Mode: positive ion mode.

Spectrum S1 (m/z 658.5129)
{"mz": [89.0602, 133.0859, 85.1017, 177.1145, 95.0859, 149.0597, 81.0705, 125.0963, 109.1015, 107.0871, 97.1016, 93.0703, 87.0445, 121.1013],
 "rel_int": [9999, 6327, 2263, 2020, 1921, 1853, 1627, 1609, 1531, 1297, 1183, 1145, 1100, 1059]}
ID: Best ion formula, uncertain: C33H72NO11+. (p = 0.56). Elutes at 5.8 min.
Peaks: m/z 81.0705 C6H9+ | m/z 85.1017 C6H13+ | m/z 87.0445 C4H7O2+ | m/z 89.0602 C4H9O2+ | m/z 93.0703 C7H9+ | m/z 95.0859 C7H11+ | m/z 97.1016 C7H13+ | m/z 109.1015 C8H13+ | m/z 149.0597 C9H9O2+ | m/z 177.1145 C11H15NO+•

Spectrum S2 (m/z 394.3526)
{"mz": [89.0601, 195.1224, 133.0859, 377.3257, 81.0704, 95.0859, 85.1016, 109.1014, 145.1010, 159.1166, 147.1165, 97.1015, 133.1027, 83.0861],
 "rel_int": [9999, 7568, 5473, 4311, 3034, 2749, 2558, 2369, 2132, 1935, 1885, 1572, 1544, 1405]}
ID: Best ion formula, uncertain: C21H48NO5+. This scan alone may not settle the call. (p = 0.81). Elutes at 5.8 min.
Candidates for C21H44O5 [M+NH4]+, with the chance of each: 2-[2-[2-(2-tridecoxyethoxy)ethoxy]ethoxy]ethanol, CCCCCCCCCCCCCOCCOCCOCCOCCO (15%) | other (85%)
Peaks: m/z 81.0704 C6H9+ | m/z 83.0861 C6H11+ | m/z 85.1016 C6H13+ | m/z 95.0859 C7H11+ | m/z 97.1015 C7H13+ | m/z 109.1014 C8H13+ | m/z 145.1010 C11H13+ | m/z 147.1165 C11H15+ | m/z 159.1166 C12H15+ | m/z 195.1224 C8H19O5+ | m/z 377.3257 C21H45O5+ loss of NH3

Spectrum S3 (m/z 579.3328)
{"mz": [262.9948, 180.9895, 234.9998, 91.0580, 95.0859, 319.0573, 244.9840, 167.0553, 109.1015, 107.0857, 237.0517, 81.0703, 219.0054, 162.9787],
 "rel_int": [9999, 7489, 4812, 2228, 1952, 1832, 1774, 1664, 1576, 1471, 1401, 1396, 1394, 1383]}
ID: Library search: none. Formula: undetermined. Small ions: 109.1015 C8H13+, 107.0857 C8H11+, 95.0859 C7H11+, 81.0703 C6H9+. Elutes at 5.8 min.

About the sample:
Listed for the study as a whole: Homo sapiens, environmental samples
Instrument: Orbitrap (Q-Exactive)
Study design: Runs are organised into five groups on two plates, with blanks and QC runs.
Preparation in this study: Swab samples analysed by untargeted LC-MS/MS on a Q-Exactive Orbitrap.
Material: swab
